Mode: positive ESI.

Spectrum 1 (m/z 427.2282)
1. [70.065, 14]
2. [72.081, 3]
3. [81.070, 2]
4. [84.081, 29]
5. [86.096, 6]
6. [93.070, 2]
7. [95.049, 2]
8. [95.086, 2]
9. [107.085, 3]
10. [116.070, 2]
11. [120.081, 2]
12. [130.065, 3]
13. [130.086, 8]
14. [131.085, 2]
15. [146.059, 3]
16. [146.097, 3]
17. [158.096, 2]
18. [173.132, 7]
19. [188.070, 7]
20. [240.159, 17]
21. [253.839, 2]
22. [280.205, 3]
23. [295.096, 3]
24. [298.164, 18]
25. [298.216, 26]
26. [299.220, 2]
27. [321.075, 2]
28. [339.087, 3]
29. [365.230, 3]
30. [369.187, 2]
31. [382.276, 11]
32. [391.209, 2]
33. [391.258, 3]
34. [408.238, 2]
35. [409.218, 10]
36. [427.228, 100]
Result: Mass differences fit H2O to 409.218. By mass alone: 173.132 C13H17+, 158.096 C11H12N+, 146.097 C10H12N+, 131.085 C10H11+, 130.086 C6H12NO2+, 130.065 C9H8N+, 120.081 C8H10N+, 116.070 C5H10NO2+, 107.085 C8H11+, 95.086 C7H11+, 95.049 C6H7O+, 93.070 C7H9+, 86.096 C5H12N+, 84.081 C5H10N+, 81.070 C6H9+, 72.081 C4H10N+, 70.065 C4H8N+. It comes off at 3.1 min.

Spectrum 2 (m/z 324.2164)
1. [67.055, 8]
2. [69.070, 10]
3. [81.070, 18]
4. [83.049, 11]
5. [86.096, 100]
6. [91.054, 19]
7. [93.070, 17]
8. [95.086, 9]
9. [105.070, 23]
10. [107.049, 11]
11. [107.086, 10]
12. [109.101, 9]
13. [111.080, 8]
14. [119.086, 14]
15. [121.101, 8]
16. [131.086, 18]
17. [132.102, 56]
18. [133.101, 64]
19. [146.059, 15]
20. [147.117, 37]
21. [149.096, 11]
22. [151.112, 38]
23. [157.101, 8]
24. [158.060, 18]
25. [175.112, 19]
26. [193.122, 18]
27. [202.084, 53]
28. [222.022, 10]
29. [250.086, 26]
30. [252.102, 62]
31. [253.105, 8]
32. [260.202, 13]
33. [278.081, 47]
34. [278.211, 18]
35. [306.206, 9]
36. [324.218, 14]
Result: Likely JA-L-Ile, CCC=CCC1C(=O)CCC1CC(=O)NC(C(=O)O)C(C)CC or a close isomer (C18H29NO4, [M+H]+). Class: Carboxylic acids and derivatives. Confidence 0.88. It comes off at 3.2 min.
Peak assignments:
  67.055 = C5H7+
  69.070 = C5H9+
  81.070 = C6H9+
  83.049 = C5H7O+
  86.096 = C5H12N+
  91.054 = C7H7+
  93.070 = C7H9+
  95.086 = C7H11+
  105.070 = C8H9+
  107.049 = C7H7O+
  107.086 = C8H11+
  109.101 = C8H13+
  111.080 = C7H11O+
  119.086 = C9H11+
  121.101 = C9H13+
  131.086 = C10H11+
  132.102 = C6H14NO2+
  133.101 = C10H13+
  147.117 = C11H15+
  149.096 = C10H13O+
  151.112 = C10H15O+
  157.101 = C12H13+
  158.060 = C10H8NO+
  175.112 = C12H15O+
  193.122 = C12H17O2+
  260.202 = C17H26NO+
  278.211 = C17H28NO2+
  306.206 = C18H28NO3+
  324.218 = precursor
Structure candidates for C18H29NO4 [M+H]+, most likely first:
  JA-L-Ile, CCC=CCC1C(=O)CCC1CC(=O)NC(C(=O)O)C(C)CC 88%
  CCC=CCC1C(=O)CCC1CC(=O)NC(CC(C)C)C(=O)O 3%
  something else 9%

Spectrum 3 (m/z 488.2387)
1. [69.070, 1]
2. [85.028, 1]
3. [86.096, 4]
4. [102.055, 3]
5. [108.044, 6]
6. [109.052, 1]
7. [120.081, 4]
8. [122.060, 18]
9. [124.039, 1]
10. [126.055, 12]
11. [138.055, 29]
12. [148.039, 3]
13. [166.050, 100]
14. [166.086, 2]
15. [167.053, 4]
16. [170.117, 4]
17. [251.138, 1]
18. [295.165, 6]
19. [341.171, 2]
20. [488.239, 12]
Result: Formula candidates: C25H34N3O7+ (score 0.50, explains 100%). By mass alone: 138.055 C7H8NO2+, 126.055 C6H8NO2+, 122.060 C7H8NO+, 108.044 C6H6NO+. It comes off at 3.2 min.

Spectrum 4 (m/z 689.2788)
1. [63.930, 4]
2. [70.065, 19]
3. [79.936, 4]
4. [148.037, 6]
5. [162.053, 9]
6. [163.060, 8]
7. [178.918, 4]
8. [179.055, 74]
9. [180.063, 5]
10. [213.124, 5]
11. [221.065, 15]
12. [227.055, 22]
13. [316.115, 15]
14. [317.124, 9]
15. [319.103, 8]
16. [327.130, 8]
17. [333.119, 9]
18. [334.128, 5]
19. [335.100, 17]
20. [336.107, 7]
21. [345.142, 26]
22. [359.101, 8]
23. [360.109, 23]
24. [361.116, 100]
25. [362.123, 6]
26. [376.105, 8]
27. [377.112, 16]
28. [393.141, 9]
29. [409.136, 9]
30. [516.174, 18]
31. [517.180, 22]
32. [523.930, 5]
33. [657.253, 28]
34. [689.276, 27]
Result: Best ion formula, uncertain: C34H42N4NaO10+. Confidence 0.59. It comes off at 3.2 min.
Peak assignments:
  70.065 = C4H8N+
  148.037 = C6H7NNaO2+
  162.053 = C7H9NNaO2+
  179.055 = C6H11O6+
  180.063 = C7H11NNaO3+
  213.124 = C10H17N2O3+
  227.055 = C10H11O6+
  316.115 = C15H19NNaO5+
  334.128 = C17H20NO6+
  336.107 = C16H18NO7+
  359.101 = C19H16N2NaO4+
  360.109 = C22H15N3NaO+
  361.116 = C19H18N2NaO4+
  362.123 = C18H20NO7+
  376.105 = C22H15N3NaO2+
  516.174 = C26H27N3NaO7+
  657.253 = C33H38N4NaO9+
  689.276 = precursor
Structure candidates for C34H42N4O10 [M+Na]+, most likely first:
  COC(=O)C1C(=O)c2c([nH]c(CC3NC(=O)C(C)=C3CCO)c2C)C1c1[nH]c(CC2NC(=O)C(C(O)CO)=C2C)c(C)c1CCC(=O)O (in silico) 14%
  something else 86%

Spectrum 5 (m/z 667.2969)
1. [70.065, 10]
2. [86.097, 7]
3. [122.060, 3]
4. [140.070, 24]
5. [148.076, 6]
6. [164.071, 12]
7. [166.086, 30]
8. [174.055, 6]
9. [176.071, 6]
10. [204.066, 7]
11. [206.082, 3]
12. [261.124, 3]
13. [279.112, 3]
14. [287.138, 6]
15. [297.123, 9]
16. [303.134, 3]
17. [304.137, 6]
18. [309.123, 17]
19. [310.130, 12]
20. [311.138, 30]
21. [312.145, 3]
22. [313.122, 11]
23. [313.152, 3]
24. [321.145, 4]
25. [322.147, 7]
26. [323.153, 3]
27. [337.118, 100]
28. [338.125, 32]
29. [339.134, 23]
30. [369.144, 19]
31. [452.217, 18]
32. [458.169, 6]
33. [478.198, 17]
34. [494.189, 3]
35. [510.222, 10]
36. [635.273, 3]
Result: Best ion formula, uncertain: C34H43N4O10+. Confidence 0.72. It comes off at 3.2 min.
Peak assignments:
  70.065 = C4H8N+
  86.097 = C5H12N+
  140.070 = C7H10NO2+
  148.076 = C9H10NO+
  164.071 = C9H10NO2+
  166.086 = C9H12NO2+
  174.055 = C10H8NO2+
  176.071 = C10H10NO2+
  204.066 = C11H10NO3+
  287.138 = C16H19N2O3+
  297.123 = C17H17N2O3+
  309.123 = C18H17N2O3+
  310.130 = C18H18N2O3+•
  311.138 = C18H19N2O3+
  313.122 = C22H17O2+
  337.118 = C19H17N2O4+
  338.125 = C16H20NO7+
  339.134 = C19H19N2O4+
  369.144 = C20H21N2O5+
  452.217 = C25H30N3O5+
  458.169 = C26H24N3O5+
  478.198 = C26H28N3O6+
  510.222 = C27H32N3O7+

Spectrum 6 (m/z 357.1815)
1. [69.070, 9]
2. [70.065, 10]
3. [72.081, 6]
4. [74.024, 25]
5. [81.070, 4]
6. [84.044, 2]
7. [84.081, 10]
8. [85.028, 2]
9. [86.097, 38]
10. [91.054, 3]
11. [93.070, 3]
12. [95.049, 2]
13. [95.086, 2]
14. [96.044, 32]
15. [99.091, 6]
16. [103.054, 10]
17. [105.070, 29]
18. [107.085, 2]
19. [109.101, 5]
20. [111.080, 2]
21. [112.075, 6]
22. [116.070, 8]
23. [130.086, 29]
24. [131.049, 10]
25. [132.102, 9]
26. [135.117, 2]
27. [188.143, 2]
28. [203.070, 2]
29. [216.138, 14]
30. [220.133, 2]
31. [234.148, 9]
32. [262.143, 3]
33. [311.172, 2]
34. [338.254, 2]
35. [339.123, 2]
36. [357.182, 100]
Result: Formula candidates: C20H25N2O4+ (score 0.16, explains 100%). By mass alone: 135.117 C10H15+, 132.102 C6H14NO2+, 130.086 C6H12NO2+, 116.070 C5H10NO2+, 112.075 C6H10NO+, 109.101 C8H13+, 105.070 C8H9+, 103.054 C8H7+, 99.091 C5H11N2+, 96.044 C5H6NO+, 95.086 C7H11+, 95.049 C6H7O+, 93.070 C7H9+, 91.054 C7H7+, 86.097 C5H12N+, 85.028 C4H5O2+, 84.081 C5H10N+, 81.070 C6H9+, 74.024 C2H4NO2+, 72.081 C4H10N+, 70.065 C4H8N+, 69.070 C5H9+. It comes off at 3.2 min.

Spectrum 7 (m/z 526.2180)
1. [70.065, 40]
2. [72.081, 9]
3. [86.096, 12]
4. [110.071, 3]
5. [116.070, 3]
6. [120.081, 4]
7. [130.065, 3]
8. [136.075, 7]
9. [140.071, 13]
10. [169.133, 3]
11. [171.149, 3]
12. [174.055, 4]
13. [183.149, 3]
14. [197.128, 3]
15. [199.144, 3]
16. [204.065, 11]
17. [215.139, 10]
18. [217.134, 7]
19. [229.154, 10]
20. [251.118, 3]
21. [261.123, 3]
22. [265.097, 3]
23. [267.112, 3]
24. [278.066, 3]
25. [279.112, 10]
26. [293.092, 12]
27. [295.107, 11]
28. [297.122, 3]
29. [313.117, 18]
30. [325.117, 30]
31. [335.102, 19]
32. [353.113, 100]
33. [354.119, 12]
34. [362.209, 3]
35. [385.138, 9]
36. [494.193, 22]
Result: Best ion formula, uncertain: C27H32N3O8+. Confidence 0.53. It comes off at 3.2 min.
Peak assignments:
  70.065 = C4H8N+
  72.081 = C4H10N+
  86.096 = C5H12N+
  120.081 = C8H10N+
  136.075 = C8H10NO+
  140.071 = C7H10NO2+
  174.055 = C10H8NO2+
  204.065 = C11H10NO3+
  215.139 = C10H19N2O3+
  217.134 = C13H17N2O+
  229.154 = C11H21N2O3+
  279.112 = C17H15N2O2+
  293.092 = C17H13N2O3+
  295.107 = C17H15N2O3+
  313.117 = C14H19NO7+•
  325.117 = C18H17N2O4+
  335.102 = C19H15N2O4+
  353.113 = C19H17N2O5+
  494.193 = C26H28N3O7+

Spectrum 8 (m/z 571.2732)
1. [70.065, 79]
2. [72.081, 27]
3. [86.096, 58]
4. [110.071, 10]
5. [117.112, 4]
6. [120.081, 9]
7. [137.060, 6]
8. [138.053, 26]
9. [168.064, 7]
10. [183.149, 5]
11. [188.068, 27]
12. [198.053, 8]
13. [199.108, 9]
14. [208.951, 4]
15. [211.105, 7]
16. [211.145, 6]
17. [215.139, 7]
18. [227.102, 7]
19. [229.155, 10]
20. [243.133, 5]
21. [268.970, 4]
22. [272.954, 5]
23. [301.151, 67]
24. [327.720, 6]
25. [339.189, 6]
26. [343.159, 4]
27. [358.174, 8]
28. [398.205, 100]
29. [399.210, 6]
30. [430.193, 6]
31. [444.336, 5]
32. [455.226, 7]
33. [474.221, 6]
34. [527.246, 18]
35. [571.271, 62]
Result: Best ion formula, uncertain: C27H40N4NaO8+. Another ion of the same compound would help confirm this. Confidence 0.68. It comes off at 3.2 min.
Peak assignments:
  70.065 = C4H8N+
  72.081 = C4H10N+
  86.096 = C5H12N+
  110.071 = C5H8N3+
  120.081 = C8H10N+
  137.060 = C8H9O2+
  138.053 = C5H9NNaO2+
  168.064 = C6H11NNaO3+
  183.149 = C10H19N2O+
  188.068 = C9H11NNaO2+
  198.053 = C10H9NNaO2+
  199.108 = C9H15N2O3+
  211.105 = C8H16N2NaO3+
  211.145 = C11H19N2O2+
  215.139 = C10H19N2O3+
  227.102 = C10H15N2O4+
  229.155 = C11H21N2O3+
  243.133 = C11H19N2O4+
  339.189 = C15H28N2NaO5+
  343.159 = C12H24N4NaO6+
  358.174 = C17H25N3NaO4+
  398.205 = C20H29N3NaO4+
  455.226 = C22H32N4NaO5+
  474.221 = C22H33N3NaO7+
  527.246 = C25H36N4NaO7+
  571.271 = precursor

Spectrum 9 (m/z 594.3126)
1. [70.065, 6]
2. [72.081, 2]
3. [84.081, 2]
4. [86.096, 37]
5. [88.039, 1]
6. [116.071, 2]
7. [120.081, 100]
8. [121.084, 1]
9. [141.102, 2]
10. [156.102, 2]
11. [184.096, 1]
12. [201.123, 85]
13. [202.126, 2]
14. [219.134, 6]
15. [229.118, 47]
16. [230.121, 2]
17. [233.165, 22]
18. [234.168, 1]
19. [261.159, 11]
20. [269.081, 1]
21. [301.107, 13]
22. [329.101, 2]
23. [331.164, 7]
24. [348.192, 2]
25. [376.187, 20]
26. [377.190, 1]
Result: [M+H]+ of C28H43N5O9; a weak lead is CC(C)CC(NC(=O)C(NC(=O)C(N)CCC(=O)O)C(C)C)C(=O)NC(Cc1ccccc1)C(=O)NC(CO)C(=O)O or something close to it. Class: Polypeptides. Confidence 0.53. It comes off at 3.2 min.
Peak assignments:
  70.065 = C4H8N+
  86.096 = C5H12N+
  120.081 = C8H10N+
  201.123 = C9H17N2O3+
  219.134 = C9H19N2O4+
  229.118 = C10H17N2O4+
  233.165 = C14H21N2O+
  261.159 = C15H21N2O2+
  301.107 = C17H17O5+
  331.164 = C18H23N2O4+
  376.187 = C19H26N3O5+

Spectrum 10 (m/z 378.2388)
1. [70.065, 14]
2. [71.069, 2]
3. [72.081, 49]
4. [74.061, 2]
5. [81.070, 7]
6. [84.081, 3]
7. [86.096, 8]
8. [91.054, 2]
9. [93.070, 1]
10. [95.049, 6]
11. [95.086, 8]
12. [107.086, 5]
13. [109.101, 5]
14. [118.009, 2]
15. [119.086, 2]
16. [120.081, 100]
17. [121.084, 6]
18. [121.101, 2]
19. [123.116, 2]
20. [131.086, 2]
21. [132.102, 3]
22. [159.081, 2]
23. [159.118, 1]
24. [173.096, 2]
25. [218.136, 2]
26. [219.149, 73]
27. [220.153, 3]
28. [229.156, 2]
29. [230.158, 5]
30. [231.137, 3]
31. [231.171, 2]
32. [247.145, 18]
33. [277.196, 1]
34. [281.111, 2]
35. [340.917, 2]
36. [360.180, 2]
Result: [M+H]+ of C20H31N3O4; a weak lead is Phe-Leu-Val, CC(C)CC(NC(=O)C(N)Cc1ccccc1)C(=O)NC(C(=O)O)C(C)C or something close to it. Class: Polypeptides. Confidence 0.52. It comes off at 3.2 min.
Peak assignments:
  70.065 = C4H8N+
  72.081 = C4H10N+
  81.070 = C6H9+
  86.096 = C5H12N+
  95.049 = C6H7O+
  95.086 = C7H11+
  107.086 = C8H11+
  109.101 = C8H13+
  120.081 = C8H10N+
  219.149 = C13H19N2O+
  247.145 = C14H19N2O2+

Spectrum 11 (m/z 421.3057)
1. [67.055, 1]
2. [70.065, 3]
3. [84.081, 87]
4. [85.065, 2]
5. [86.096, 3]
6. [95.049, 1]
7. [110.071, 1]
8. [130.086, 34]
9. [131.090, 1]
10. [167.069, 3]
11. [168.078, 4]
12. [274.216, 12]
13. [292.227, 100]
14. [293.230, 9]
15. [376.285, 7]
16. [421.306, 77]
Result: Best ion formula, uncertain: C24H41N2O4+. Confidence 0.73. It comes off at 3.2 min.
Peak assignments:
  84.081 = C5H10N+
  130.086 = C6H12NO2+
  274.216 = C18H28NO+
  292.227 = C18H30NO2+
  376.285 = C23H38NO3+
  421.306 = precursor

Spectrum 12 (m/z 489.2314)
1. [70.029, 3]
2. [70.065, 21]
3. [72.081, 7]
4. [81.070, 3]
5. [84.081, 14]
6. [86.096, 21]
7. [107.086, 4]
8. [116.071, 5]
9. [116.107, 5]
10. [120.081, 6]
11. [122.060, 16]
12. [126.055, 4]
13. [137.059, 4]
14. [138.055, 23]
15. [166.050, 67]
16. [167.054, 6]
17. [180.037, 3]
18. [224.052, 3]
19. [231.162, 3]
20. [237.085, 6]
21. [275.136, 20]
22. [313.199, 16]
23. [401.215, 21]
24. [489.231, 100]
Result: Mass differences fit C6H8O6 to 313.199. By mass alone: 138.055 C7H8NO2+, 126.055 C6H8NO2+, 122.060 C7H8NO+, 120.081 C8H10N+, 116.107 C6H14NO+, 116.071 C5H10NO2+, 107.086 C8H11+, 86.096 C5H12N+, 84.081 C5H10N+, 72.081 C4H10N+, 70.065 C4H8N+. It comes off at 3.3 min.

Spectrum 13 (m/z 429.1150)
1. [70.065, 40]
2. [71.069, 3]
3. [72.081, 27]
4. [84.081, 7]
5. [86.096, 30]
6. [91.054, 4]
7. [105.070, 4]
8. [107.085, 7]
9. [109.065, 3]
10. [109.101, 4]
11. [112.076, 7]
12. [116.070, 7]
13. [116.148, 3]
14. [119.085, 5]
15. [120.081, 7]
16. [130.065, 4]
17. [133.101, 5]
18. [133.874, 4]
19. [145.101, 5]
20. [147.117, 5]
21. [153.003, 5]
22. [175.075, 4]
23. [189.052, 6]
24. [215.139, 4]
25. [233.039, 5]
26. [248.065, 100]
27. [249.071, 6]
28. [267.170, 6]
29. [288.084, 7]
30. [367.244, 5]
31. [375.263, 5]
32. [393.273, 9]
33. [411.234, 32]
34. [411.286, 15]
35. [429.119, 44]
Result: By mass alone: 133.101 C10H13+, 120.081 C8H10N+, 116.070 C5H10NO2+, 112.076 C6H10NO+, 107.085 C8H11+, 86.096 C5H12N+, 84.081 C5H10N+, 72.081 C4H10N+, 70.065 C4H8N+. It comes off at 3.3 min.

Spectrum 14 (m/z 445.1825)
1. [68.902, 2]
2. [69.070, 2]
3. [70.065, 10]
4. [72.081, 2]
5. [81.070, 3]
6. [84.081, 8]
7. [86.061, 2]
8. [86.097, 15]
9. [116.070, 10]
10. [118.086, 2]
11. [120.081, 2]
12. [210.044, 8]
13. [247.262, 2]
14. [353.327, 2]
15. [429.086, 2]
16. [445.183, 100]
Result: By mass alone: 120.081 C8H10N+, 118.086 C5H12NO2+, 116.070 C5H10NO2+, 86.097 C5H12N+, 86.061 C4H8NO+, 84.081 C5H10N+, 81.070 C6H9+, 72.081 C4H10N+, 70.065 C4H8N+, 69.070 C5H9+. It comes off at 3.3 min.

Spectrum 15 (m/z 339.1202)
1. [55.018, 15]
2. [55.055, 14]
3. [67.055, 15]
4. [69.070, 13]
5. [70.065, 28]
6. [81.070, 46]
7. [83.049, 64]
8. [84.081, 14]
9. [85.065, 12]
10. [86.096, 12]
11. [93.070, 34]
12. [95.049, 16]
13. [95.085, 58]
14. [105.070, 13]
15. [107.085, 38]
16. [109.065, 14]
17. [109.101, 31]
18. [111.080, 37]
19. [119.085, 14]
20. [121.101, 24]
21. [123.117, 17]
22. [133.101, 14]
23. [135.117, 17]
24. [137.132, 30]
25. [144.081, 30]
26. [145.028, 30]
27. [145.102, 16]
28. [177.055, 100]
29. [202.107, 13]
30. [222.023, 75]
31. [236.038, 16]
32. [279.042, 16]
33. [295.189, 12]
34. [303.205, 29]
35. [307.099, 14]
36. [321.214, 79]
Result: By mass alone: 145.102 C11H13+, 144.081 C10H10N+, 137.132 C10H17+, 135.117 C10H15+, 133.101 C10H13+, 123.117 C9H15+, 121.101 C9H13+, 119.085 C9H11+, 111.080 C7H11O+, 109.101 C8H13+, 109.065 C7H9O+, 107.085 C8H11+, 105.070 C8H9+, 95.085 C7H11+, 95.049 C6H7O+, 93.070 C7H9+, 86.096 C5H12N+, 85.065 C5H9O+, 84.081 C5H10N+, 83.049 C5H7O+, 81.070 C6H9+, 70.065 C4H8N+, 69.070 C5H9+, 67.055 C5H7+, 55.055 C4H7+, 55.018 C3H3O+. It comes off at 3.3 min.

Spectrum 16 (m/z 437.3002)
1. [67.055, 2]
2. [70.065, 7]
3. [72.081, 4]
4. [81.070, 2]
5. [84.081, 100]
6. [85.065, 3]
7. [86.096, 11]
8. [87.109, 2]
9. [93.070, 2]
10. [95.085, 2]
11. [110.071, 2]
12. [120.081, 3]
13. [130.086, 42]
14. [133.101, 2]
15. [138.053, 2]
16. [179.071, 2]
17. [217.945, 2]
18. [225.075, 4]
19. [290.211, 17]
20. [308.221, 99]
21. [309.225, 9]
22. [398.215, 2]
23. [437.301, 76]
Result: Formula candidates: C24H41N2O5+ (score 0.76, explains 85%). Assuming C24H41N2O5+: assigned ions: 308.221 C18H30NO3+, 290.211 C18H28NO2+, 130.086 C6H12NO2+, 86.096 C5H12N+, 84.081 C5H10N+, 70.065 C4H8N+. It comes off at 3.3 min.

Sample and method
Organism or sample type: Homo sapiens
Mass spectrometer: Q Exactive
Preparation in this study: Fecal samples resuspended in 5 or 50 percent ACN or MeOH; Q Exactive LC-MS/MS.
Extract: 5% methanol
Material: feces
Dataset: Fecal characterization test dataset
MassIVE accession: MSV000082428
